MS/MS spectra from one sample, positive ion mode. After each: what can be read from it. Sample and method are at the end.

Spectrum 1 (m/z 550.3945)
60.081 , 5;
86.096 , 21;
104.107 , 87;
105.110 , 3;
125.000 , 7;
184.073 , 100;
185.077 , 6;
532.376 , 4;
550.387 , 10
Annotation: By mass alone: 104.107 C5H14NO+, 86.096 C5H12N+, 60.081 C3H10N+. Possible markers: 104.107 (choline). Retention time: 4.5 min.

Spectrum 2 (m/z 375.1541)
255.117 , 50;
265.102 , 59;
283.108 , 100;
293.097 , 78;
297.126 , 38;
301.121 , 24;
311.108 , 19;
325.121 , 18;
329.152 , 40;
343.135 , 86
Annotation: Unknown. Retention time: 2.6 min.

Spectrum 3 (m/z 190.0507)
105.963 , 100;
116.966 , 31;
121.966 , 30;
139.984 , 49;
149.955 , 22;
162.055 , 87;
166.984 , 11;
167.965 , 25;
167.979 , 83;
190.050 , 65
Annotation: Neutral losses: CO to 162.055. Tentative composition C10H8NO3+. This spectrum alone may not be enough to confirm it. Much of the strong signal is not assigned to this ion. Retention time: 1.4 min.

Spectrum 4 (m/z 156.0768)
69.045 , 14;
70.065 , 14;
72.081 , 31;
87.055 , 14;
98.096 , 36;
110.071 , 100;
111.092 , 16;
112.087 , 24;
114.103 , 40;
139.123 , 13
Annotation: Neutral losses: CO2 to 112.087, CH2O2 to 110.071. Assigned ions: 112.087 C5H10N3+, 110.071 C5H8N3+, 72.081 C4H10N+, 70.065 C4H8N+. Tentatively histidine, NC(Cc1c[nH]cn1)C(=O)O (C6H9N3O2, [M+H]+). (p = 0.62). Retention time: 6.0 min.
Possible structures for C6H9N3O2 [M+H]+ (probability): histidine, NC(Cc1c[nH]cn1)C(=O)O (62%) | other (38%)

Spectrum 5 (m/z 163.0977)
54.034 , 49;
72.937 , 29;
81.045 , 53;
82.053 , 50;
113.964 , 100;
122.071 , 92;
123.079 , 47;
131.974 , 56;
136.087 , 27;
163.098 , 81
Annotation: Neutral losses: HCN to 136.087. Fragments: 122.071 C6H8N3+, 81.045 C4H5N2+, 54.034 C3H4N+. Composition C8H11N4+; not identified further. (p = 1.00). Retention time: 7.8 min.

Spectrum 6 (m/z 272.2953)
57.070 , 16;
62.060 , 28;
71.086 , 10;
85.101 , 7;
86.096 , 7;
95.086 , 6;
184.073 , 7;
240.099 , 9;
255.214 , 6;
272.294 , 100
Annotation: Main product ions: 86.096 C5H12N+, 71.086 C5H11+, 62.060 C2H8NO+, 57.070 C4H9+. C17H38NO+; most likely C17H37NO as [M+H]+. No structure assigned. (p = 0.76). Retention time: 3.3 min.
Possible structures for C17H37NO [M+H]+ (probability): CCCCCCCCCCCCCC(C)NCCO (in silico) (15%) | other (85%)

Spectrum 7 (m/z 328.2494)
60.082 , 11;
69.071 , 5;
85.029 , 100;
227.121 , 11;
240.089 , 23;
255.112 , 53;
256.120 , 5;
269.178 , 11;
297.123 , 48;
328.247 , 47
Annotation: Peaks explained: 85.029 C4H5O2+, 69.071 C5H9+, 60.082 C3H10N+. Composition C18H34NO4+; not identified further. Retention time: 2.7 min.

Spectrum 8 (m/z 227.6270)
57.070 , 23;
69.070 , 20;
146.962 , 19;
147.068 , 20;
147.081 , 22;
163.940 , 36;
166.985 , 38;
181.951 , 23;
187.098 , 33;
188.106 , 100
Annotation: No annotation. Retention time: 5.2 min.

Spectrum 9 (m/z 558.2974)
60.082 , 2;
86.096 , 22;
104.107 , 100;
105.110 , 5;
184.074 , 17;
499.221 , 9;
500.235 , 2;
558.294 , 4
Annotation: Main product ions: 499.221 C23H41KO7P+, 104.107 C5H14NO+, 86.096 C5H12N+. Tentatively the lipid LPC 18:2 (C26H50NO7P, [M+K]+). (p = 0.57). Retention time: 3.5 min.

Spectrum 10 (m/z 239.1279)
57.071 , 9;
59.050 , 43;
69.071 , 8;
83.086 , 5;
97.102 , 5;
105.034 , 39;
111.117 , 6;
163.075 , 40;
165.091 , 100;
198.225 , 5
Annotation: Assigned ions: 165.091 C10H13O2+, 163.075 C10H11O2+, 59.050 C3H7O+. C13H19O4+; most likely C13H18O4 as [M+H]+. No structure assigned. Class: Benzene and substituted derivatives. (p = 0.90). Retention time: 2.7 min.

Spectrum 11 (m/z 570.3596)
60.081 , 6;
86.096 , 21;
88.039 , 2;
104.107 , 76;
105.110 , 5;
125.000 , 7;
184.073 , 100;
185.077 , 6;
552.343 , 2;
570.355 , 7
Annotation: C30H53NO7P+; most likely C30H52NO7P as [M+H]+. No structure assigned. This scan alone may not settle the call. (p = 0.79). Retention time: 3.7 min.

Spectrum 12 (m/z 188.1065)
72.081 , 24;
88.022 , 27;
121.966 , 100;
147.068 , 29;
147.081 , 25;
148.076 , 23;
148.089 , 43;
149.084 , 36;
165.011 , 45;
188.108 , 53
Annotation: By mass alone: 72.081 C4H10N+. Retention time: 4.4 min.

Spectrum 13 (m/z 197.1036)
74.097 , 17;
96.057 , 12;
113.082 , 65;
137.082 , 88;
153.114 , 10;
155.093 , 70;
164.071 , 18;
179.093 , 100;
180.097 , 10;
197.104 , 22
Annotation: Neutral losses: H2O to 179.093, C2H2O to 155.093, C2H4O2 to 137.082. Fragment formulas: 179.093 C8H11N4O+, 155.093 C6H11N4O+, 153.114 C7H13N4+, 137.082 C6H9N4+, 113.082 C4H9N4+, 96.057 C4H6N3+. C8H13N4O2+; most likely C8H12N4O2 as [M+H]+. No structure assigned. (p = 0.88). Retention time: 2.9 min.

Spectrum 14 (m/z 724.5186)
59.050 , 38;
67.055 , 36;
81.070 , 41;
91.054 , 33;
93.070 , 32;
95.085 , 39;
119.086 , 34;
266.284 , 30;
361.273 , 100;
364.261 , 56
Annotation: By mass alone: 119.086 C9H11+, 95.085 C7H11+, 81.070 C6H9+, 67.055 C5H7+, 59.050 C3H7O+. Retention time: 6.1 min.

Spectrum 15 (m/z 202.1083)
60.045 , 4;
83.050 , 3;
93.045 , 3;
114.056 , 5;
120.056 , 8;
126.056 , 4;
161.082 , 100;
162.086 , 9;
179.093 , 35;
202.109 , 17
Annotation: Composition C10H12N5+; not identified further. This scan alone may not settle the call. (p = 0.92). Retention time: 2.9 min.

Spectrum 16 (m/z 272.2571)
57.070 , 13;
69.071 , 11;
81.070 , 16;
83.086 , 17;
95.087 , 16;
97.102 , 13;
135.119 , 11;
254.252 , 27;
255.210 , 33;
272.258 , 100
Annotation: Peaks explained: 95.087 C7H11+, 83.086 C6H11+. Tentative composition C16H34NO2+. Retention time: 5.6 min.

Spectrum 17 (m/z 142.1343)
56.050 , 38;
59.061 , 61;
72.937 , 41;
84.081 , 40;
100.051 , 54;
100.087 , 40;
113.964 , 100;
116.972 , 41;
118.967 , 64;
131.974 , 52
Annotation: Neutral losses: C3H6 to 100.087. Peaks explained: 100.087 C4H10N3+, 84.081 C5H10N+, 59.061 C2H7N2+, 56.050 C3H6N+. C7H16N3+; most likely C7H15N3 as [M+H]+. No structure assigned. Much of the strong signal is not assigned to this ion. Retention time: 7.5 min.

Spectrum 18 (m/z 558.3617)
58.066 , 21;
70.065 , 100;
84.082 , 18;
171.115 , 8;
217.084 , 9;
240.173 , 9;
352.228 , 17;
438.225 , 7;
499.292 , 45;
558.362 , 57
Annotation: By mass alone: 84.082 C5H10N+, 70.065 C4H8N+, 58.066 C3H8N+. Possible markers: 84.082 (lysine or pipecolate immonium), 70.065 (proline immonium). Retention time: 1.6 min.

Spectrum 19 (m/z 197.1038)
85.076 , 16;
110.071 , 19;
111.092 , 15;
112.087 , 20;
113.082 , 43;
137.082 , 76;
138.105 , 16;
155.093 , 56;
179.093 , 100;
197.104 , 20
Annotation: Neutral losses: H2O to 179.093, C2H2O to 155.093, C2H4O2 to 137.082. Peaks explained: 179.093 C8H11N4O+, 155.093 C6H11N4O+, 137.082 C6H9N4+, 113.082 C4H9N4+, 112.087 C5H10N3+, 110.071 C5H8N3+. C8H13N4O2+; most likely C8H12N4O2 as [M+H]+. No structure assigned. (p = 0.86). Retention time: 6.0 min.

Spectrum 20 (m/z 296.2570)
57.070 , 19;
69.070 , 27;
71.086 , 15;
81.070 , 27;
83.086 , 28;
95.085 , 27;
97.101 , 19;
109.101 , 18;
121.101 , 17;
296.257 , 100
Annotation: Main product ions: 95.085 C7H11+, 83.086 C6H11+, 81.070 C6H9+, 69.070 C5H9+. Tentative composition C18H34NO2+. (p = 0.80). Retention time: 5.1 min.

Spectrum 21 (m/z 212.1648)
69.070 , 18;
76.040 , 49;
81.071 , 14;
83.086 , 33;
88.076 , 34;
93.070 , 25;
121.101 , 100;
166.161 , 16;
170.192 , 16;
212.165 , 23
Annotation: Neutral losses: C3H9NO2 to 121.101. Composition C12H22NO2+; not identified further. This scan alone may not settle the call. (p = 0.98). Retention time: 2.4 min.

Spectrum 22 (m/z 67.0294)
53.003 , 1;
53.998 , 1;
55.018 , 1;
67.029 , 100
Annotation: Tentative composition C3H3N2+. May be an in-source fragment. Retention time: 7.7 min.

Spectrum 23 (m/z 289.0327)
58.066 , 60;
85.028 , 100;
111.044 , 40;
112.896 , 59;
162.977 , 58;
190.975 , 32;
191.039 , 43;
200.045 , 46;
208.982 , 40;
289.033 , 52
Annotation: By mass alone: 85.028 C4H5O2+, 58.066 C3H8N+. Retention time: 0.6 min.

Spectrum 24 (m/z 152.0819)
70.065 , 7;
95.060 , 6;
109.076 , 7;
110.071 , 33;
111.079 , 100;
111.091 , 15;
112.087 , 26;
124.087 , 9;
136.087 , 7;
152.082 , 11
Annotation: Neutral losses: C2H2O to 110.071. Peaks explained: 124.087 C6H10N3+, 110.071 C5H8N3+. C7H10N3O+; most likely C7H9N3O as [M+H]+. No structure assigned. (p = 0.78). Retention time: 5.7 min.

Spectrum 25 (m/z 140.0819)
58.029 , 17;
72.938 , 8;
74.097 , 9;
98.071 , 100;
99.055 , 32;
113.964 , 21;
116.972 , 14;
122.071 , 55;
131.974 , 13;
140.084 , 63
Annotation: Neutral losses: H2O to 122.071, C2H2O to 98.071. Formula candidates: C6H10N3O+ 0.93. The first would be C6H9N3O as [M+H]+. Assuming C6H10N3O+: fragments: 122.071 C6H8N3+, 99.055 C4H7N2O+, 98.071 C4H8N3+, 58.029 C2H4NO+. Retention time: 3.2 min.

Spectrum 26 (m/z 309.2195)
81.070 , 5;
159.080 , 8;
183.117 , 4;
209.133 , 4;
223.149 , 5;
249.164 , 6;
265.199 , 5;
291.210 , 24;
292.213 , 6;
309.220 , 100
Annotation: Neutral losses: H2O to 291.210. Tentative composition C22H29O+. This spectrum alone may not be enough to confirm it. (p = 0.53). Retention time: 4.0 min.

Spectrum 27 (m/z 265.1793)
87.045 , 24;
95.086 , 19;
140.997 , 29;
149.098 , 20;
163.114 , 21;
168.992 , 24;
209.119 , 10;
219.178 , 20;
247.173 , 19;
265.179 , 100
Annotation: Peaks explained: 95.086 C7H11+, 87.045 C4H7O2+. Composition C16H25O3+; not identified further. Retention time: 2.4 min.

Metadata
Organism or sample type: Mus musculus
MS platform: Q-Exactive
Preparation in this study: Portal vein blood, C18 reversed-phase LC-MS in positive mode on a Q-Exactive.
Run details: material: portal vein blood; medium: high-fat diet; latitude and longitude as deposited: 32.84 N, 117.26 W; method: C18 reversed-phase, positive mode, Q-Exactive; treatment: intermittent hypoxia (IHH); genotype: LDLR knockout; time: 4 weeks
Project: Mouse Blood Metabolites
Tags: Mouse, Blood
